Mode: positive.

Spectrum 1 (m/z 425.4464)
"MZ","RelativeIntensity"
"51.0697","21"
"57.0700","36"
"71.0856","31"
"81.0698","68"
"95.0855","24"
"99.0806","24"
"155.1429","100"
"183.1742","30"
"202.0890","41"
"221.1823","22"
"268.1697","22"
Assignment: Best ion formula, uncertain: C27H57N2O+. Elutes at 6.1 min. Energy setting: 23.
Assigned peaks: m/z 183.1742 C12H23O+; m/z 155.1429 C10H19O+; m/z 99.0806 C6H11O+; m/z 95.0855 C7H11+; m/z 81.0698 C6H9+; m/z 71.0856 C5H11+; m/z 57.0700 C4H9+

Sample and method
Sample origin: Homo sapiens
Instrument: Thermo Orbitrap Exploris 240
Time: 48 hours post infection
Strain: HFF-hTERT fibroblasts
Treatment: mock infection
Material: cultured fibroblast cells
This injection: sample source: Primary human fibroblast cells (HFF); chromatography: Reversed phase; Phenomenex Kinetex C18 (100 x 2.1mm,2.6um)
Study: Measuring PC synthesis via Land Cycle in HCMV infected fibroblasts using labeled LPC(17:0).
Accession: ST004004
